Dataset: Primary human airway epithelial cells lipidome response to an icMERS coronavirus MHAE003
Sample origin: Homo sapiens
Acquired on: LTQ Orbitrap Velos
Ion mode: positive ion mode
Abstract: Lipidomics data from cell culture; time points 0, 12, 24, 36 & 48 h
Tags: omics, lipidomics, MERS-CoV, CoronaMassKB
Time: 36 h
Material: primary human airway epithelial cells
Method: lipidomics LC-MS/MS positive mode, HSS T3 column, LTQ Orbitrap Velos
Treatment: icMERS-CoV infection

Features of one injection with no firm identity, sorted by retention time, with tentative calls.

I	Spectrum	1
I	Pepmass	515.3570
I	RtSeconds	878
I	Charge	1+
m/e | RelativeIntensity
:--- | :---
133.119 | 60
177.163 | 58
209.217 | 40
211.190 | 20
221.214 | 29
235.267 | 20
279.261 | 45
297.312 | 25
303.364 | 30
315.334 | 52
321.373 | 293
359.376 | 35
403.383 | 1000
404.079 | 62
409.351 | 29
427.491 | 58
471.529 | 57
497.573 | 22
Composition C28H51O8+; not identified further. This scan alone may not settle the call. Some main peaks are unassigned, so the spectrum may be mixed.

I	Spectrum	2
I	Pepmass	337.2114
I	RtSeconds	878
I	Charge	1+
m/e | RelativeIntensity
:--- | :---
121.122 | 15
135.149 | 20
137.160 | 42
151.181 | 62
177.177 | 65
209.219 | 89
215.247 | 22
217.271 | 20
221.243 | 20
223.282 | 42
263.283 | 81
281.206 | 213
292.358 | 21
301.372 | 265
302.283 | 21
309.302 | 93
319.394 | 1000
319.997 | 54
Tentative composition C18H29N2O4+. Some main peaks are unassigned, so the spectrum may be mixed.

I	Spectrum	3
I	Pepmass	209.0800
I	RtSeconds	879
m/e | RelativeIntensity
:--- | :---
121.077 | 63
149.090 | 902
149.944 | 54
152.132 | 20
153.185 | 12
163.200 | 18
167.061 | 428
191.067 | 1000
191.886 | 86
C11H13O4+; most likely C11H12O4 as [M+H]+. No structure assigned. Some main peaks are unassigned, so the spectrum may be mixed.

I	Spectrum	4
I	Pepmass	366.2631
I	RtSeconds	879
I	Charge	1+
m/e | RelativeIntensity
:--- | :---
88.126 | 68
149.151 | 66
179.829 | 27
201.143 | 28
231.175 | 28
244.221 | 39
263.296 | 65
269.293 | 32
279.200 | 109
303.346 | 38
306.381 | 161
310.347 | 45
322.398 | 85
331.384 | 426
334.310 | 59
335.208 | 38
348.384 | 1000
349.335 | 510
Tentative composition C21H36NO4+. This scan alone may not settle the call. Some main peaks are unassigned, so the spectrum may be mixed.

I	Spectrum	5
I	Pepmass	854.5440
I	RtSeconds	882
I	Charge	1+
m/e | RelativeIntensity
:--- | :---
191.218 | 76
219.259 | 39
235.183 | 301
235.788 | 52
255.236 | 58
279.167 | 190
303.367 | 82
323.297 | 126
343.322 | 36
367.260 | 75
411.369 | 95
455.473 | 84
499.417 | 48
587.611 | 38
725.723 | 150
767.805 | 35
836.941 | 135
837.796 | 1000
Composition C42H80NO16+; not identified further. This scan alone may not settle the call. Some main peaks are unassigned, so the spectrum may be mixed.

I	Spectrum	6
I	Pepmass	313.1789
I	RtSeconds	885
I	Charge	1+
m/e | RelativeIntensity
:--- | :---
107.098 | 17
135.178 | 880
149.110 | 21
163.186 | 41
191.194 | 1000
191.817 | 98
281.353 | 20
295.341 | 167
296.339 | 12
Composition C20H25O3+; not identified further. This scan alone may not settle the call. Some main peaks are unassigned, so the spectrum may be mixed.

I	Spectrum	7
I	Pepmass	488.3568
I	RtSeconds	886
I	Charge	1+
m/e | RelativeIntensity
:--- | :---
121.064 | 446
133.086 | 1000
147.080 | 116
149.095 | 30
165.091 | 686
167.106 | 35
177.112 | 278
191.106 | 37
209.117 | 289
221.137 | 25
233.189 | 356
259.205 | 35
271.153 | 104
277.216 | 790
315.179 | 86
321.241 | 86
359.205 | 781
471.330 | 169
Likely CC(C)(C)CC(C)(C)c1ccc(OCCOCCOCCOCCOCCOCCO)cc1 (C26H46O7, [M+NH4]+). Likely class: Benzene and substituted derivatives.
Possible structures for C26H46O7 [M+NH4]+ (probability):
- 73% CC(C)(C)CC(C)(C)c1ccc(OCCOCCOCCOCCOCCOCCO)cc1
- 27% none of these
Assigned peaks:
- 121.064: C8H9O+
- 147.080: C10H11O+
- 165.091: C10H13O2+
- 209.117: C12H17O3+
- 233.189: C16H25O+ from *CCOc1ccc(C(C)(C)CC(C)(C)C)cc1
- 271.153: C14H23O5+
- 315.179: C16H27O6+
- 359.205: C18H31O7+ from *c1ccc(OCCOCCOCCOCCOCCOCCO)cc1
- 471.330: C26H47O7+ (NH3 lost)

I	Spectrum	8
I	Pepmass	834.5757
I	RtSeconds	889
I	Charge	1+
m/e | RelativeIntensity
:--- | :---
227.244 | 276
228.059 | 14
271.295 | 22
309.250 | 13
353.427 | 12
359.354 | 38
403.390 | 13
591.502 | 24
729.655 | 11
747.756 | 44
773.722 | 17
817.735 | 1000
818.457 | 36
Tentative composition C40H84NO16+. This scan alone may not settle the call. Some main peaks are unassigned, so the spectrum may be mixed.

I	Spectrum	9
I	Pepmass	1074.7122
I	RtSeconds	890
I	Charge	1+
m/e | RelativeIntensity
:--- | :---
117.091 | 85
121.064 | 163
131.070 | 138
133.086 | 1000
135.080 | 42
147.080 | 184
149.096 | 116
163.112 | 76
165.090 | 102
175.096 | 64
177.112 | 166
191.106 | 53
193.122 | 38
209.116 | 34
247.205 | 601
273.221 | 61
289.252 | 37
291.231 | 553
Tentative composition C53H104NO20+.
Possible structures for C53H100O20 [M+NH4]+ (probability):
- 44% CCCCCCCCCc1ccc(OCCOCCOCCOCCOCCOCCOCCOCCOCCOCCOCCOCCOCCOCCOCCOCCOCCOCCOCCO)cc1
- 56% none of these
Assigned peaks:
- 117.091: C6H13O2+
- 121.064: C8H9O+
- 131.070: C6H11O3+
- 133.086: C6H13O3+
- 135.080: C9H11O+
- 147.080: C10H11O+
- 149.096: C10H13O+
- 163.112: C11H15O+
- 165.090: C10H13O2+
- 175.096: C8H15O4+
- 177.112: C8H17O4+
- 191.106: C12H15O2+
- 247.205: C17H27O+
- 273.221: C19H29O+
- 291.231: C19H31O2+

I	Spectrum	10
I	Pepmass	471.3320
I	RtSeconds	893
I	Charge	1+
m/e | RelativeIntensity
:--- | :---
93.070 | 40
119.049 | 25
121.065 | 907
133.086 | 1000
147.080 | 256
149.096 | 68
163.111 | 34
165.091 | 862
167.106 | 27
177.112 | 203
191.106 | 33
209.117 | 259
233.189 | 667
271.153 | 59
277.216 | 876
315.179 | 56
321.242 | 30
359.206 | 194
Tentatively CC(C)(C)CC(C)(C)c1ccc(OCCOCCOCCOCCOCCOCCO)cc1 (C26H46O7, [M+H]+). Likely class: Benzene and substituted derivatives.
Possible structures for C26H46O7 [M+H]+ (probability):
- 67% CC(C)(C)CC(C)(C)c1ccc(OCCOCCOCCOCCOCCOCCO)cc1
- 33% none of these
Assigned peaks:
- 121.065: C8H9O+
- 147.080: C10H11O+
- 149.096: C10H13O+
- 165.091: C10H13O2+
- 209.117: C12H17O3+
- 233.189: C16H25O+
- 271.153: C14H23O5+
- 277.216: C18H29O2+
- 315.179: C16H27O6+
- 359.206: C18H31O7+

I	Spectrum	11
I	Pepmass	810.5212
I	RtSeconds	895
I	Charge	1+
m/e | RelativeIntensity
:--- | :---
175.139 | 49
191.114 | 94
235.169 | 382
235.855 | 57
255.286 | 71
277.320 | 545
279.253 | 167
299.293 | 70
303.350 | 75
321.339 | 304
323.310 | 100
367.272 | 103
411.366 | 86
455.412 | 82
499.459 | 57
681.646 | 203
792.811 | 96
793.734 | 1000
Composition C40H76NO15+; not identified further. This scan alone may not settle the call. Some main peaks are unassigned, so the spectrum may be mixed.

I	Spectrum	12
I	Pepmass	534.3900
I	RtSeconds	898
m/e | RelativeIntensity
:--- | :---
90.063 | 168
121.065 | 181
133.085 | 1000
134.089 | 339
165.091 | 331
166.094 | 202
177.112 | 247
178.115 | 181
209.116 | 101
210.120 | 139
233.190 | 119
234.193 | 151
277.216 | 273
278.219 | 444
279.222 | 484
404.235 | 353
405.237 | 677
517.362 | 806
Neutral losses: NH3 to 517.362. Low-mass fragments fit 121.065 C8H9O+. Tentative formulas, best first: C30H52N3O5+ (score 0.21, explains 74%).

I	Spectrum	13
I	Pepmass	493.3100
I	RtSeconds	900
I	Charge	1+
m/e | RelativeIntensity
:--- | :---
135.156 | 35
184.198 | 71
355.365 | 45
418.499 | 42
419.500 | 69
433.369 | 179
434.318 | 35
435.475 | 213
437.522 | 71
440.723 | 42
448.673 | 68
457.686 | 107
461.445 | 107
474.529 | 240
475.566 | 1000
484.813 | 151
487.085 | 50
Tentative composition C26H46NaO7+. This ion alone may not settle the call.

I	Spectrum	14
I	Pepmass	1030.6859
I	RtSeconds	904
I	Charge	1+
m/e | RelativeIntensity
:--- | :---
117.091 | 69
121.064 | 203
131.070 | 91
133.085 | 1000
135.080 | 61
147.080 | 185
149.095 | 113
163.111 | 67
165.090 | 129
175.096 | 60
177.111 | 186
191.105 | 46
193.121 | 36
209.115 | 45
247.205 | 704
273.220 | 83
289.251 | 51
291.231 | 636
Tentatively CCCCCCCCCc1ccc(OCCOCCOCCOCCOCCOCCOCCOCCOCCOCCOCCOCCOCCOCCOCCOCCOCCOCCO)cc1 (C51H96O19, [M+NH4]+).
Possible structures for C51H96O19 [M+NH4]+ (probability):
- 68% CCCCCCCCCc1ccc(OCCOCCOCCOCCOCCOCCOCCOCCOCCOCCOCCOCCOCCOCCOCCOCCOCCOCCO)cc1
- 32% none of these
Assigned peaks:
- 117.091: C6H13O2+
- 121.064: C8H9O+
- 131.070: C6H11O3+
- 133.085: C6H13O3+
- 135.080: C9H11O+
- 147.080: C10H11O+
- 149.095: C10H13O+
- 163.111: C11H15O+
- 165.090: C10H13O2+
- 175.096: C8H15O4+
- 177.111: C8H17O4+
- 191.105: C12H15O2+
- 209.115: C12H17O3+
- 247.205: C17H27O+
- 273.220: C19H29O+
- 289.251: C20H33O+
- 291.231: C19H31O2+

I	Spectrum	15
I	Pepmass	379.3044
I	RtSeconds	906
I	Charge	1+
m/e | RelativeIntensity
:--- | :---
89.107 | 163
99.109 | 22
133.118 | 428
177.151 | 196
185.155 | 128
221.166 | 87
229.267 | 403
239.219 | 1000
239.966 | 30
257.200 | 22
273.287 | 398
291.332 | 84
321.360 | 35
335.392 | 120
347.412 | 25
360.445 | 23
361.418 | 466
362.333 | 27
Composition C20H43O6+; not identified further. This scan alone may not settle the call. Some main peaks are unassigned, so the spectrum may be mixed.

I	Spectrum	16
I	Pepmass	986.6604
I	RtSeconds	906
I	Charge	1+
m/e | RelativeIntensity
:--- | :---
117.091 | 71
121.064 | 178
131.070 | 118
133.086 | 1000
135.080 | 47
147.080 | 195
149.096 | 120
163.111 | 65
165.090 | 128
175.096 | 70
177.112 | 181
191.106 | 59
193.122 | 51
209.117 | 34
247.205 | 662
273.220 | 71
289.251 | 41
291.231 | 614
Tentatively CCCCCCCCCc1ccc(OCCOCCOCCOCCOCCOCCOCCOCCOCCOCCOCCOCCOCCOCCOCCOCCOCCO)cc1 (C49H92O18, [M+NH4]+).
Possible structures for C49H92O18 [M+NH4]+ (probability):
- 60% CCCCCCCCCc1ccc(OCCOCCOCCOCCOCCOCCOCCOCCOCCOCCOCCOCCOCCOCCOCCOCCOCCO)cc1
- 40% none of these
Assigned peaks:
- 117.091: C6H13O2+
- 121.064: C8H9O+
- 131.070: C6H11O3+
- 133.086: C6H13O3+
- 135.080: C9H11O+
- 147.080: C10H11O+
- 149.096: C10H13O+
- 163.111: C11H15O+
- 165.090: C10H13O2+
- 175.096: C8H15O4+
- 177.112: C8H17O4+
- 191.106: C12H15O2+
- 193.122: C12H17O2+
- 247.205: C17H27O+
- 273.220: C19H29O+
- 289.251: C20H33O+
- 291.231: C19H31O2+

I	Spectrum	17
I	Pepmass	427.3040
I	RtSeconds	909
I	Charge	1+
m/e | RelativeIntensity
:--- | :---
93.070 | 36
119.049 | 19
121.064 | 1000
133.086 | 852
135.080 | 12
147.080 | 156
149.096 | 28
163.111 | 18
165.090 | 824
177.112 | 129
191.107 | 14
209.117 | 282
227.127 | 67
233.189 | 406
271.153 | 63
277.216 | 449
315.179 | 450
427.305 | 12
Tentatively CC(C)(C)CC(C)(C)c1ccc(OCCOCCOCCOCCOCCO)cc1 (C24H42O6, [M+H]+). Likely class: Benzene and substituted derivatives.
Possible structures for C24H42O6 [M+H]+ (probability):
- 69% CC(C)(C)CC(C)(C)c1ccc(OCCOCCOCCOCCOCCO)cc1
- 4% CCCCCC(C)(C)c1ccc(OCCOCCOCCOCCOCCO)cc1
- 27% none of these
Assigned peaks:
- 121.064: C8H9O+
- 147.080: C10H11O+
- 165.090: C10H13O2+
- 209.117: C12H17O3+
- 227.127: C12H19O4+
- 233.189: C16H25O+
- 271.153: C14H23O5+
- 277.216: C18H29O2+
- 315.179: C16H27O6+
- 427.305: C24H43O6+ (precursor)

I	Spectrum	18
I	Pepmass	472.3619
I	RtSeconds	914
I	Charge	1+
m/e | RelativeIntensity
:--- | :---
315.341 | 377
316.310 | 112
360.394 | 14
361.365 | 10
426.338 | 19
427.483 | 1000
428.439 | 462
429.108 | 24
Tentative composition C26H50NO6+. This scan alone may not settle the call. Some main peaks are unassigned, so the spectrum may be mixed.

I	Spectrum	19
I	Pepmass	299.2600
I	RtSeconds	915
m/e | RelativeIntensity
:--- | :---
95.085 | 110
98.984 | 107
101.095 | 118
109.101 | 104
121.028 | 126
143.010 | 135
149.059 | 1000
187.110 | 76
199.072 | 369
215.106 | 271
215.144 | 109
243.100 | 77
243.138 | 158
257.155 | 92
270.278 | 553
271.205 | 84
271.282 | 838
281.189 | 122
Low-mass fragments fit 95.085 C7H11+.

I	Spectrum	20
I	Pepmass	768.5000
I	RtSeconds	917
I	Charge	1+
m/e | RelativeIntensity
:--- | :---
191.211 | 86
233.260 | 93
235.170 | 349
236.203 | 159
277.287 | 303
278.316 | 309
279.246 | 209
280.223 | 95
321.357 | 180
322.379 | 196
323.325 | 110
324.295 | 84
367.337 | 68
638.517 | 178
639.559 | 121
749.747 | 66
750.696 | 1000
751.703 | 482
Tentative composition C36H75NNaO14+. This ion alone may not settle the call. Some main peaks are unassigned, so the spectrum may be mixed.

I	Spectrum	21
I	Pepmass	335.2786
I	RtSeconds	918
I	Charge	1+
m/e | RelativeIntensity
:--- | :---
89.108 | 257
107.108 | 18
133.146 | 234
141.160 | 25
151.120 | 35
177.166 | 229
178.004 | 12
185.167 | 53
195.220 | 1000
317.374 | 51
Composition C18H39O5+; not identified further. This scan alone may not settle the call. Some main peaks are unassigned, so the spectrum may be mixed.

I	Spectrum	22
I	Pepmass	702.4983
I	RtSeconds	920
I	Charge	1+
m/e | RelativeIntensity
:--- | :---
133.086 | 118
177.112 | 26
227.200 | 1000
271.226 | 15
Likely CCCCCCCCCCCC(=O)OCCOCCOCCOCCOCCOCCOCCOCCOCCOCCOCCO or a close isomer (C34H68O13, [M+NH4]+).
Possible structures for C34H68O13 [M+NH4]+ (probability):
- 75% CCCCCCCCCCCC(=O)OCCOCCOCCOCCOCCOCCOCCOCCOCCOCCOCCO
- 25% none of these
Assigned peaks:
- 133.086: C6H13O3+
- 227.200: C14H27O2+

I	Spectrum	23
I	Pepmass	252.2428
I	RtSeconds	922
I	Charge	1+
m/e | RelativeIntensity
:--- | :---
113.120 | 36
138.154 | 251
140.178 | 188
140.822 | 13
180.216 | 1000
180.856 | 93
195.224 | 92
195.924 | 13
Composition C15H30N3+; not identified further. This scan alone may not settle the call. Some main peaks are unassigned, so the spectrum may be mixed.

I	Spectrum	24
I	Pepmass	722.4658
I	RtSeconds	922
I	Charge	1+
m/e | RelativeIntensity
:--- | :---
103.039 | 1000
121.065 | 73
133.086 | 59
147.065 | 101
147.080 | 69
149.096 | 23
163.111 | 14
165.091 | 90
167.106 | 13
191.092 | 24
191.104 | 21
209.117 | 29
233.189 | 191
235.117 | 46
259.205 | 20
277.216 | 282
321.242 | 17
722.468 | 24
Tentatively CC(C)(C)CC(C)(C)c1ccc(OCCOCCOCCOCCOCCOCCOCCOCCOCCOCCOCC(=O)O)cc1 (C36H64O13, [M+NH4]+).
Possible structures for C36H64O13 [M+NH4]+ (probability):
- 54% CC(C)(C)CC(C)(C)c1ccc(OCCOCCOCCOCCOCCOCCOCCOCCOCCOCCOCC(=O)O)cc1
- 14% CCCCCCCCc1ccc(OCCOCCOCCOCCOCCOCCOCCOCCOCCOCCOCC(=O)O)cc1
- 32% none of these
Assigned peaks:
- 103.039: C4H7O3+
- 121.065: C8H9O+
- 133.086: C6H13O3+
- 147.065: C6H11O4+
- 147.080: C10H11O+
- 165.091: C10H13O2+
- 233.189: C16H25O+
- 235.117: C10H19O6+
- 277.216: C18H29O2+
- 722.468: C36H68NO13+ (precursor)

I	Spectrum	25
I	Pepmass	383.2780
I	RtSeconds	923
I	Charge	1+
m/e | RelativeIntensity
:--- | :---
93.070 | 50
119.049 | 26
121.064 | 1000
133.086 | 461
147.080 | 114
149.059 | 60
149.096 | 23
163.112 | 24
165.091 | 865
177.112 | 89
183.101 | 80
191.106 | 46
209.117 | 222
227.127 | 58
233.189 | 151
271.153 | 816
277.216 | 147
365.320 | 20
Likely Triton X-45(n=4), CC(C)(C)CC(C)(C)c1ccc(OCCOCCOCCOCCO)cc1 (C22H38O5, [M+H]+). Likely class: Benzene and substituted derivatives.
Possible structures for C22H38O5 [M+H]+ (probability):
- 75% Triton X-45(n=4), CC(C)(C)CC(C)(C)c1ccc(OCCOCCOCCOCCO)cc1
- 25% none of these
Assigned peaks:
- 93.070: C7H9+
- 121.064: C8H9O+
- 147.080: C10H11O+
- 149.059: C9H9O2+
- 165.091: C10H13O2+
- 183.101: C10H15O3+
- 191.106: C12H15O2+
- 209.117: C12H17O3+
- 227.127: C12H19O4+
- 233.189: C16H25O+ from *CCOc1ccc(C(C)(C)CC(C)(C)C)cc1
- 271.153: C14H23O5+ from *c1ccc(OCCOCCOCCOCCO)cc1
- 277.216: C18H29O2+ from *CCOCCOc1ccc(C(C)(C)CC(C)(C)C)cc1
